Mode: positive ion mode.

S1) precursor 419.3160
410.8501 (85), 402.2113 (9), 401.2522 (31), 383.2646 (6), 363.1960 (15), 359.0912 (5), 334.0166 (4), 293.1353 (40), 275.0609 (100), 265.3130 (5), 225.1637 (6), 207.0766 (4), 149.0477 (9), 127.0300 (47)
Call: Tentative composition C26H43O4+. This scan alone may not settle the call. Some main peaks are unassigned, so the spectrum may be mixed. Retention 917 s.

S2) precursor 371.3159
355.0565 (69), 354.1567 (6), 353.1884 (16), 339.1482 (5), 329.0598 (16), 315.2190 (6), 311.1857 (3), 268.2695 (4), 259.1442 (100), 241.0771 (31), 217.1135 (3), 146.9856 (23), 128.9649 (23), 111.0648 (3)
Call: The ion is C22H43O4+. This scan alone may not settle the call. Some main peaks are unassigned, so the spectrum may be mixed. Retention 918 s.

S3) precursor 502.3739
485.3472 (30, C27H49O7+), 361.2734 (53), 359.2060 (92, C18H31O7+), 335.2581 (12), 315.1805 (7, C16H27O6+), 291.2315 (73), 271.1547 (7, C14H23O5+), 247.2053 (28, C17H27O+), 209.1169 (31, C12H17O3+), 177.1119 (31), 165.0909 (57, C10H13O2+), 147.0805 (9, C10H11O+), 133.0859 (100), 121.0648 (31, C8H9O+)
Call: [M+NH4]+ of C27H48O7; a weak lead is CCCCCCCCCc1ccc(OCCOCCOCCOCCOCCOCCO)cc1 or something close to it. Retention 921 s.
Ranked candidates for C27H48O7 [M+NH4]+: CCCCCCCCCc1ccc(OCCOCCOCCOCCOCCOCCO)cc1, p=21%; CCCCCCC(C)(C)c1ccc(OCCOCCOCCOCCOCCOCCO)cc1, p=9%; not listed, p=70%

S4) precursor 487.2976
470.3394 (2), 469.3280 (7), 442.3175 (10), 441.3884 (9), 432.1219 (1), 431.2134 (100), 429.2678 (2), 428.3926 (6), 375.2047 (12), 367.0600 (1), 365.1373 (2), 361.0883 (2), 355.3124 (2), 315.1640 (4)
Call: Tentative composition C29H44O4P+. This scan alone may not settle the call. Some main peaks are unassigned, so the spectrum may be mixed. Retention 928 s.

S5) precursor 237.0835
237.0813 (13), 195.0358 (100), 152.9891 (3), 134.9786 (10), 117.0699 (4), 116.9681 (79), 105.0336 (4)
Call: Likely calcium adduct ion: CaC8H21O3S+. Retention 936 s.

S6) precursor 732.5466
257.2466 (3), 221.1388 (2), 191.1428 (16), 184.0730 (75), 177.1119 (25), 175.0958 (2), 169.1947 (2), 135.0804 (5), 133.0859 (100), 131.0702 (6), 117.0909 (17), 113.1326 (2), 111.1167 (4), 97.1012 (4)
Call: Small ions: 135.0804 C9H11O+, 133.0859 C6H13O3+, 131.0702 C6H11O3+, 117.0909 C6H13O2+. Possible markers: 133.0859 (polyethylene glycol unit). Retention 942 s.

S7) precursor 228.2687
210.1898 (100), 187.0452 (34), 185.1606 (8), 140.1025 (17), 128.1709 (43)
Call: The ion is C15H34N+. Some main peaks are unassigned, so the spectrum may be mixed. Retention 946 s.

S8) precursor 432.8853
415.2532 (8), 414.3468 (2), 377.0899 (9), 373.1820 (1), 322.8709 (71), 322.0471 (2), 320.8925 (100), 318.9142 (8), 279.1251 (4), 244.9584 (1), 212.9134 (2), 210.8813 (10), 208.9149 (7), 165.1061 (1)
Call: Reads as inorganic or metal-containing ion. This scan alone may not settle the call. Retention 950 s.

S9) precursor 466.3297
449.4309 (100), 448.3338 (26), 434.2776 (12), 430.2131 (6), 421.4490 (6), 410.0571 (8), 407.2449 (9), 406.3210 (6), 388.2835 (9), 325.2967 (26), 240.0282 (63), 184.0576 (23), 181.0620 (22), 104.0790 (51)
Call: The ion is C23H49NO6P+. This scan alone may not settle the call. Retention 953 s.

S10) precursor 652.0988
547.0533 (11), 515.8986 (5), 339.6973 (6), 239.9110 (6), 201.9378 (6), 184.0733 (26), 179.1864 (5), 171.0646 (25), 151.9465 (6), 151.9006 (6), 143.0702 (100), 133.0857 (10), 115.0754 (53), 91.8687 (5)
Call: Small ions: 143.0702 C7H11O3+, 115.0754 C6H11O2+. Retention 953 s.

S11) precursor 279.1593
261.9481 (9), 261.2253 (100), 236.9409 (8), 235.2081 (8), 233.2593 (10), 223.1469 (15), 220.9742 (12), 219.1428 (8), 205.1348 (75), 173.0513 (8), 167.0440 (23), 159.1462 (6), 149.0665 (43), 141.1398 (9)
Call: The ion is C16H23O4+. This scan alone may not settle the call. Some main peaks are unassigned, so the spectrum may be mixed. Retention 958 s.

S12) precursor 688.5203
257.2462 (3), 221.1377 (3), 177.1119 (28, C8H17O4+), 175.0963 (3), 169.1947 (2), 161.1174 (2), 135.1013 (2), 133.0858 (100, C6H13O3+), 131.0701 (5, C6H11O3+), 117.0910 (13, C6H13O2+), 113.1324 (2), 111.1168 (3), 99.1169 (2), 97.1012 (5, C7H13+)
Call: [M+NH4]+ of C34H70O12; a weak lead is CCCCCCCCCCCCOCCOCCOCCOCCOCCOCCOCCOCCOCCOCCOCCO or something close to it. Retention 959 s.
Ranked candidates for C34H70O12 [M+NH4]+: CCCCCCCCCCCCOCCOCCOCCOCCOCCOCCOCCOCCOCCOCCOCCO, p=69%; not listed, p=31%

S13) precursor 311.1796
233.1319 (17, C18H17+), 219.1162 (17, C17H15+), 207.1163 (18, C16H15+), 205.1007 (16, C16H13+), 193.1008 (18, C15H13+), 181.1009 (12, C14H13+), 167.0854 (14, C13H11+), 161.0958 (10), 143.0854 (9, C11H11+), 135.0439 (18), 129.0698 (4), 109.1011 (5, C8H13+), 105.0699 (100, C8H9+), 91.0543 (49, C7H7+)
Call: Tentative composition C24H23+. Retention 961 s.

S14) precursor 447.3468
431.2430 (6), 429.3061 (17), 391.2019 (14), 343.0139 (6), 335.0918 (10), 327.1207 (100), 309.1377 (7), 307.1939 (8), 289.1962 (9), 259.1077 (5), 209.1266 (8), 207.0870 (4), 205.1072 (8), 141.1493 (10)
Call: Tentative composition C28H47O4+. This scan alone may not settle the call. Some main peaks are unassigned, so the spectrum may be mixed. Retention 966 s.

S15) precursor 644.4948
301.2734 (2), 257.2466 (3), 221.1380 (3), 177.1120 (26, C8H17O4+), 175.0959 (3), 169.1946 (3), 135.1019 (2), 133.0859 (100, C6H13O3+), 131.0704 (4, C6H11O3+), 117.0910 (13, C6H13O2+), 113.1322 (3), 111.1168 (4), 99.1168 (2), 97.1011 (5, C7H13+)
Call: [M+NH4]+ of C32H66O11; a weak lead is CCCCCCCCCCCCOCCOCCOCCOCCOCCOCCOCCOCCOCCOCCO or something close to it. Class: Organooxygen compounds. Retention 974 s.
Ranked candidates for C32H66O11 [M+NH4]+: CCCCCCCCCCCCOCCOCCOCCOCCOCCOCCOCCOCCOCCOCCO, p=70%; not listed, p=30%

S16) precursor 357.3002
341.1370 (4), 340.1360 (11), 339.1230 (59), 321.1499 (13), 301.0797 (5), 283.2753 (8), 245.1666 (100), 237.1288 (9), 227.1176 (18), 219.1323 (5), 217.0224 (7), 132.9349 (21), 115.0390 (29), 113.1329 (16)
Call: Tentative composition C21H41O4+. Some main peaks are unassigned, so the spectrum may be mixed. Retention 978 s.

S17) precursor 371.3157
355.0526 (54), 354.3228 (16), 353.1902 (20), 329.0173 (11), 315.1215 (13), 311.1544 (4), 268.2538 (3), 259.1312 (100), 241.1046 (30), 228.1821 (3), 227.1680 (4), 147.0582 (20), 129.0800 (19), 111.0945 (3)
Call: The ion is C22H43O4+. This scan alone may not settle the call. Some main peaks are unassigned, so the spectrum may be mixed. Retention 980 s.

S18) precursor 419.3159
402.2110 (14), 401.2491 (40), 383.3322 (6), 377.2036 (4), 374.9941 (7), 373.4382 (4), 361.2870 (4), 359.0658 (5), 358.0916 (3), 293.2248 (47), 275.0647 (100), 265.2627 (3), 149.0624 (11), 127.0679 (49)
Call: The ion is C26H43O4+. This scan alone may not settle the call. Some main peaks are unassigned, so the spectrum may be mixed. Retention 981 s.

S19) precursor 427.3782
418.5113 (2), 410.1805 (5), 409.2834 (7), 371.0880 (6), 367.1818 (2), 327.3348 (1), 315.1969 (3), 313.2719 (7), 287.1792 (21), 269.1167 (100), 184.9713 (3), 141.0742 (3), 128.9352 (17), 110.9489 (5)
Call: The ion is C26H51O4+. This scan alone may not settle the call. Some main peaks are unassigned, so the spectrum may be mixed. Retention 983 s.

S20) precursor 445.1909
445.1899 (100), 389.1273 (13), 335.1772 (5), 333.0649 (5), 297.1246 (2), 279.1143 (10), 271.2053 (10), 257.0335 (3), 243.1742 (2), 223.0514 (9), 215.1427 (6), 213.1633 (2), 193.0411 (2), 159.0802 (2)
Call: Losses from the precursor: C4H8 to 389.1273. Formula candidates: C21H35O6P2+ 0.18. Retention 985 s.

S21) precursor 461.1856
461.1846 (10, precursor), 433.1542 (100, C19H31O7P2+), 405.1227 (10, C17H27O7P2+), 377.0914 (13, C15H23O7P2+), 335.1775 (2), 321.0288 (9, C11H15O7P2+), 279.1146 (6, C15H20O3P+), 271.2056 (5, C19H27O+), 244.9974 (9, C5H11O7P2+), 223.0516 (5, C11H12O3P+), 215.1428 (5, C15H19O+), 193.0415 (1), 159.0805 (2), 147.1168 (4)
Call: Tentative composition C21H35O7P2+. This ion alone may not settle the call. Retention 993 s.

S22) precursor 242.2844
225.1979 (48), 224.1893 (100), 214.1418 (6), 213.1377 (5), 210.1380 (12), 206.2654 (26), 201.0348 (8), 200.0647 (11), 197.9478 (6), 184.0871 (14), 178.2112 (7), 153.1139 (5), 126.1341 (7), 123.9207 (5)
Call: The ion is C16H36N+. Some main peaks are unassigned, so the spectrum may be mixed. Retention 998 s.

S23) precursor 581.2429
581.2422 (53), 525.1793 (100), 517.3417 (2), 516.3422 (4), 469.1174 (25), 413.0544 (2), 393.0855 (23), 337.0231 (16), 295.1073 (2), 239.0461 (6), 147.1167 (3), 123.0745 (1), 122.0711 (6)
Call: Losses from the precursor: C4H8 to 525.1793. Small ions: 122.0711 C6H8N3+. Formula candidates: C38H33N2O4+ 0.08. Retention 1000 s.

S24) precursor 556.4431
415.2842 (14), 371.2276 (3), 257.2474 (4), 239.1491 (2), 221.1383 (3), 177.1121 (24, C8H17O4+), 169.1947 (2), 133.0860 (100, C6H13O3+), 131.0702 (2), 117.0910 (8, C6H13O2+), 113.1327 (2), 111.1170 (4), 99.1170 (2), 97.1014 (3)
Call: [M+NH4]+ of C28H58O9; a weak lead is Octaethylene glycol monododecyl ether, CCCCCCCCCCCCOCCOCCOCCOCCOCCOCCOCCOCCO or something close to it. Class: Organooxygen compounds. Retention 1005 s.
Ranked candidates for C28H58O9 [M+NH4]+: Octaethylene glycol monododecyl ether, CCCCCCCCCCCCOCCOCCOCCOCCOCCOCCOCCOCCO, p=57%; not listed, p=43%

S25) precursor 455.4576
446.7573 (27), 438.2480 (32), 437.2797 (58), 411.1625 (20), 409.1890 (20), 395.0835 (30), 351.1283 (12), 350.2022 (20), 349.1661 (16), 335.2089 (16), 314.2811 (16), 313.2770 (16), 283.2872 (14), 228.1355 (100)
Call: Tentative composition C28H59N2O2+. This scan alone may not settle the call. Some main peaks are unassigned, so the spectrum may be mixed. Retention 1013 s.

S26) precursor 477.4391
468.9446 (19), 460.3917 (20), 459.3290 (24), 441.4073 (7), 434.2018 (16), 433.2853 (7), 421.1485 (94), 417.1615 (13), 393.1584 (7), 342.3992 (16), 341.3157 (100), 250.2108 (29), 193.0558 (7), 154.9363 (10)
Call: Tentative composition C28H58N2NaO2+. This ion alone may not settle the call. Retention 1014 s.

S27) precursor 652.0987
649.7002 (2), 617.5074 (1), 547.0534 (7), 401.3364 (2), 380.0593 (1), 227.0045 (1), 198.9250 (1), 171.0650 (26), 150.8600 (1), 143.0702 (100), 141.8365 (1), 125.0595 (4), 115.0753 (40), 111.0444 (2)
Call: Small ions: 143.0702 C7H11O3+, 115.0753 C6H11O2+. Retention 1017 s.

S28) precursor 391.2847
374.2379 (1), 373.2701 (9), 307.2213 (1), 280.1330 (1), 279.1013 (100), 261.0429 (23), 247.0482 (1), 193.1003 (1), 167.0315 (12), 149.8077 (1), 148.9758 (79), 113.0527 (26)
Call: Tentative composition C24H39O4+. This scan alone may not settle the call. Some main peaks are unassigned, so the spectrum may be mixed. Retention 1019 s.

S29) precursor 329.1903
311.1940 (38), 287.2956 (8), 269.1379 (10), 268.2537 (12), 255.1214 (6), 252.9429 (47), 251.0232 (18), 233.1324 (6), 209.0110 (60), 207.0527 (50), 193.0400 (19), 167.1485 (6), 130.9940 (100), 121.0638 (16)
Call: Tentative composition C24H25O+. This scan alone may not settle the call. Some main peaks are unassigned, so the spectrum may be mixed. Retention 1024 s.

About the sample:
Organism or sample type: Homo sapiens
Acquired on: LTQ Orbitrap Velos
Time: 24 h
Treatment: mock infection
Extract: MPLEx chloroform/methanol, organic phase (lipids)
Strain: Calu-3
Material: cultured lung cells, lipid extract
Method: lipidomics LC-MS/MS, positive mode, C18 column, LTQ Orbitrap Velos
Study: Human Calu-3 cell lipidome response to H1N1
